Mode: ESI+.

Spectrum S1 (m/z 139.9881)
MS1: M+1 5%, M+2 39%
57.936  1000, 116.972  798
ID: Reads as inorganic or metal-containing ion. Confidence 0.80. Retention time: 522 s. Energy setting: 60.

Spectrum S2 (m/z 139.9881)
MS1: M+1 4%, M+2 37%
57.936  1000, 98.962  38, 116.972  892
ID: Reads as inorganic or metal-containing ion. Confidence 0.80. Retention time: 511 s. Energy setting: 60.

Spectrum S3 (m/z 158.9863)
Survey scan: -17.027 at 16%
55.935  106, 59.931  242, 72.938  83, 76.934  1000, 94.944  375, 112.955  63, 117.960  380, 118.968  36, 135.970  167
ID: Reads as inorganic or metal-containing ion. Confidence 0.80. Retention time: 512 s. Energy setting: 60.

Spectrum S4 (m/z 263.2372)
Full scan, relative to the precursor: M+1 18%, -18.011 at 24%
55.055  318 "C4H7+", 57.071  161 "C4H9+", 67.055  1000 "C5H7+", 69.071  162 "C5H9+", 79.055  434 "C6H7+", 81.071  792 "C6H9+", 91.055  436 "C7H7+", 93.070  241 "C7H9+", 95.050  102 "C6H7O+", 95.086  560 "C7H11+", 105.071  218 "C8H9+", 107.086  129 "C8H11+", 109.102  175 "C8H13+", 119.086  182 "C9H11+", 121.102  100 "C9H13+", 123.117  91 "C9H15+", 133.101  122 "C10H13+", 147.117  104 "C11H15+", 161.133  71 "C12H17+", 245.227  197 "C18H29+", 247.116  129, 263.237  246 "C18H31O+ precursor"
ID: Ion formula C18H31O+; adduct and structure open. Class: Fatty Acyls. Confidence 1.00. Retention time: 494 s. Energy setting: 60.

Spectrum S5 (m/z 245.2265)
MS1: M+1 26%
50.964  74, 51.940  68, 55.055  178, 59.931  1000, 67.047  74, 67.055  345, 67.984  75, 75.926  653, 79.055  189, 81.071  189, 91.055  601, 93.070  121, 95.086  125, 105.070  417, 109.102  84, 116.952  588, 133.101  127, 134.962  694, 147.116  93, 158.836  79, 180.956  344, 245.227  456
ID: Ion formula probably C18H29+. Much of the strong signal is not assigned to this ion. Retention time: 498 s. Energy setting: 60.

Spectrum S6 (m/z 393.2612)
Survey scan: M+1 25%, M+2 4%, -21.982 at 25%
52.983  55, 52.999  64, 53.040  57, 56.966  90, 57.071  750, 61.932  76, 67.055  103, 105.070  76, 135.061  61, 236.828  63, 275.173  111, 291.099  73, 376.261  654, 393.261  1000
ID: Small ions: 105.070 C8H9+, 67.055 C5H7+. Retention time: 468 s. Energy setting: 60.

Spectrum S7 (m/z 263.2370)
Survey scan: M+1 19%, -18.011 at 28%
55.055  387 "C4H7+", 57.071  113 "C4H9+", 67.055  1000 "C5H7+", 69.071  131 "C5H9+", 79.055  421 "C6H7+", 81.071  912 "C6H9+", 83.086  96 "C6H11+", 91.055  324 "C7H7+", 93.071  288 "C7H9+", 95.050  96 "C6H7O+", 95.086  622 "C7H11+", 105.070  154 "C8H9+", 107.086  146 "C8H11+", 109.102  244 "C8H13+", 119.086  124 "C9H11+", 121.102  131 "C9H13+", 123.117  75 "C9H15+", 133.102  82 "C10H13+", 135.117  90 "C10H15+", 161.132  71, 245.227  125, 263.237  249 "C18H31O+ precursor"
ID: Ion formula C18H31O+; adduct and structure open. Class: Fatty Acyls. Confidence 1.00. Retention time: 470 s. Energy setting: 60.

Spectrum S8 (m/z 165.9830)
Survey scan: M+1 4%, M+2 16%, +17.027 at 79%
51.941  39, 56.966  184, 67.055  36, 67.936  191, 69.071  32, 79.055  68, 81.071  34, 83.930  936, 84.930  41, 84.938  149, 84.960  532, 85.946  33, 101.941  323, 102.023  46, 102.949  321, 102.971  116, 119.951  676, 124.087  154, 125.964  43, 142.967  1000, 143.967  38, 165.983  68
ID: Reads as inorganic or metal-containing ion. Confidence 0.80. Retention time: 477 s. Energy setting: 60.

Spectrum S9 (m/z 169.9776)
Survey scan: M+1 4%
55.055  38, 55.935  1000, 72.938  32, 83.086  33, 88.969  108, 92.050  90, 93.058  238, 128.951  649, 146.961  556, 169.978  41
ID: Reads as inorganic or metal-containing ion. Confidence 0.80. Retention time: 522 s. Energy setting: 60.

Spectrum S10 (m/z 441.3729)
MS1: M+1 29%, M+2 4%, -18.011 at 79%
55.055  282 "C4H7+", 67.055  518 "C5H7+", 69.071  167 "C5H9+", 79.055  319 "C6H7+", 81.071  497 "C6H9+", 91.055  445 "C7H7+", 93.071  420 "C7H9+", 95.050  117 "C6H7O+", 95.086  1000 "C7H11+", 105.070  451 "C8H9+", 107.086  419 "C8H11+", 109.102  327 "C8H13+", 111.081  106 "C7H11O+", 119.086  346 "C9H11+", 121.102  222 "C9H13+", 123.117  110 "C9H15+", 133.101  282 "C10H13+", 135.117  186 "C10H15+", 145.101  138 "C11H13+", 147.117  136 "C11H15+", 149.133  123 "C11H17+", 159.117  102 "C12H15+"
ID: Ion C30H49O2+, likely [M+H]+ of C30H48O2; structure open. Class: Prenol lipids. Confidence 0.81. Retention time: 518 s. Energy setting: 60.
Structure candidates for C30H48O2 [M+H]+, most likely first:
Soyaspongenol C, CC1(C)C=CC2(C)CCC3(C)C(=CCC4C5(C)CCC(O)C(C)(CO)C5CCC43C)C2C1 (0.08)
betulone, C=C(C)C1CCC2(CO)CCC3(C)C(CCC4C5(C)CCC(=O)C(C)(C)C5CCC43C)C12 (0.08)
allobetulone, CC1(C)CCC23CCC4(C)C(CCC5C6(C)CCC(=O)C(C)(C)C6CCC54C)C2C1OC3 (0.06)
something else (0.78)

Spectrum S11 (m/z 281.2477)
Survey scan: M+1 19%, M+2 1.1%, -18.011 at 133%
55.055  1000 "C4H7+", 57.071  193 "C4H9+", 67.055  604 "C5H7+", 69.071  742 "C5H9+", 71.086  58 "C5H11+", 79.055  314 "C6H7+", 81.071  729 "C6H9+", 83.086  316 "C6H11+", 91.055  336 "C7H7+", 93.071  292 "C7H9+", 95.050  119 "C6H7O+", 95.086  521 "C7H11+", 97.102  199 "C7H13+", 105.070  193 "C8H9+", 107.086  161 "C8H11+", 109.102  187 "C8H13+", 119.086  138 "C9H11+", 121.102  118 "C9H13+", 123.117  120 "C9H15+", 133.101  109 "C10H13+", 147.117  67 "C11H15+", 245.227  64 "C18H29+"
ID: Ion formula C18H33O2+; adduct and structure open. Class: Fatty Acyls. Confidence 1.00. Retention time: 492 s. Energy setting: 60.

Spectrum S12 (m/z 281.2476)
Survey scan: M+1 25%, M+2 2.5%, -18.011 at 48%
53.040  78 "C4H5+", 55.055  1000 "C4H7+", 57.071  114 "C4H9+", 67.055  640 "C5H7+", 69.071  654 "C5H9+", 79.055  305 "C6H7+", 81.071  602 "C6H9+", 83.086  335 "C6H11+", 91.055  277 "C7H7+", 93.071  201 "C7H9+", 95.086  395 "C7H11+", 97.065  66 "C6H9O+", 97.102  210 "C7H13+", 105.070  141 "C8H9+", 107.086  107 "C8H11+", 109.102  135 "C8H13+", 111.117  79 "C8H15+", 119.086  110 "C9H11+", 121.102  87 "C9H13+", 123.117  63 "C9H15+", 133.102  65 "C10H13+", 135.117  69 "C10H15+"
ID: Ion formula C18H33O2+; adduct and structure open. Class: Fatty Acyls. Confidence 1.00. Retention time: 468 s. Energy setting: 60.

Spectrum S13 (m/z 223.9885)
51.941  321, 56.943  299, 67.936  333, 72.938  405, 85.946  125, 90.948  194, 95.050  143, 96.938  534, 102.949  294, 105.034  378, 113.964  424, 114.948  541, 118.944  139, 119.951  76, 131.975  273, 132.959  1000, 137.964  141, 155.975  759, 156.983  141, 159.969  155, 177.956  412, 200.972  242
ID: Reads as inorganic or metal-containing ion. Confidence 0.80. Retention time: 499 s. Energy setting: 60.

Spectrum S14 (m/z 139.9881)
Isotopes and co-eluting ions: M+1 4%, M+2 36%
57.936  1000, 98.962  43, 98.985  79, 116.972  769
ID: Reads as inorganic or metal-containing ion. Confidence 0.80. Retention time: 490 s. Energy setting: 60.

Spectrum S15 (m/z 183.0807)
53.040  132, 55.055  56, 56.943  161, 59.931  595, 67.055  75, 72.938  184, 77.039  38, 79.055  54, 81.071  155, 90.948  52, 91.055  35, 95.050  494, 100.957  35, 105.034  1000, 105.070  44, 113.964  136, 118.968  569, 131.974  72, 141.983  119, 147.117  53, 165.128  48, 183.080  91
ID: [M+H]+ of C13H10O, probably Benzophenone, O=C(c1ccccc1)c1ccccc1. The spectrum may be mixed. Retention time: 483 s. Energy setting: 60.

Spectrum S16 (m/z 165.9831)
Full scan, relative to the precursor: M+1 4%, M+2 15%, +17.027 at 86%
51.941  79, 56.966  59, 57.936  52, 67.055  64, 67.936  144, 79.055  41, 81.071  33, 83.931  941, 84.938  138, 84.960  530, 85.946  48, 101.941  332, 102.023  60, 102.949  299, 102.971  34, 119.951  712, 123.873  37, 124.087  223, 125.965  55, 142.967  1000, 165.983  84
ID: Reads as inorganic or metal-containing ion. Confidence 0.80. Retention time: 494 s. Energy setting: 60.

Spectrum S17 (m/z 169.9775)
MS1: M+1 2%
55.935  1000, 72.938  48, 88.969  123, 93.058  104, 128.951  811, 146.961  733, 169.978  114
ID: Reads as inorganic or metal-containing ion. Confidence 0.80. Retention time: 479 s. Energy setting: 60.

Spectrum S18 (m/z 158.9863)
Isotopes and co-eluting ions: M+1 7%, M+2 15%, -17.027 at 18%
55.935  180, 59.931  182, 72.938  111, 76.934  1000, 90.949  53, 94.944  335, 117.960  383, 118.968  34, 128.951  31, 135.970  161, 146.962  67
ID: Reads as inorganic or metal-containing ion. Confidence 0.80. Retention time: 496 s. Energy setting: 60.

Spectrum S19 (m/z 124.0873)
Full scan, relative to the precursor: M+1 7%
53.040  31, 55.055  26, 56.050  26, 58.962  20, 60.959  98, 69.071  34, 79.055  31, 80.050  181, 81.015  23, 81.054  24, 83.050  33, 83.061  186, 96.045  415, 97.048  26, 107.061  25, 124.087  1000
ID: Ion formula C6H10N3+; adduct and structure open. This scan alone may not settle the call. Retention time: 492 s. Energy setting: 60.

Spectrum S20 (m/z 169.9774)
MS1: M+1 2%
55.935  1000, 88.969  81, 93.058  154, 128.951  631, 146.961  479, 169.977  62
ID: Reads as inorganic or metal-containing ion. Confidence 0.80. Retention time: 490 s. Energy setting: 60.

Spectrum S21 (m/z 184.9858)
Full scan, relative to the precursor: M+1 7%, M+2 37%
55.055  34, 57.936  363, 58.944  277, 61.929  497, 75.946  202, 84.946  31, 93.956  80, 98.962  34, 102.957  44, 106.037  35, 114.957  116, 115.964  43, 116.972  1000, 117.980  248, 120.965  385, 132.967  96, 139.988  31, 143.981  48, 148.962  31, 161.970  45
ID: Reads as inorganic or metal-containing ion. Confidence 0.80. Retention time: 496 s. Energy setting: 60.

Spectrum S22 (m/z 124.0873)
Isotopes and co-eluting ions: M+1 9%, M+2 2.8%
56.051  33 "C3H6N+", 60.959  56, 79.055  20, 80.050  125 "C5H6N+", 83.061  235 "C4H7N2+", 84.045  22, 90.020  25, 96.045  245, 107.061  23 "C6H7N2+", 124.087  1000 "C6H10N3+ precursor"
ID: Ion formula C6H10N3+; adduct and structure open. This scan alone may not settle the call. Confidence 0.98. Retention time: 507 s. Energy setting: 60.

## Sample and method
Organism or sample type: Rattus norvegicus
Acquired on: Thermo Q Exactive Orbitrap
Preparation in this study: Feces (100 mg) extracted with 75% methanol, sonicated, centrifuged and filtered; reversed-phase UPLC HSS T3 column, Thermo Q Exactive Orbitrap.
Run details: time: 2 weeks; material: feces; health: CCl4-induced liver fibrosis; treatment: normal saline (CCl4 model control); chromatography: Reversed phase; ACQUITY UPLC HSS T3 (100 x 2.1mm, 1.8um)
Data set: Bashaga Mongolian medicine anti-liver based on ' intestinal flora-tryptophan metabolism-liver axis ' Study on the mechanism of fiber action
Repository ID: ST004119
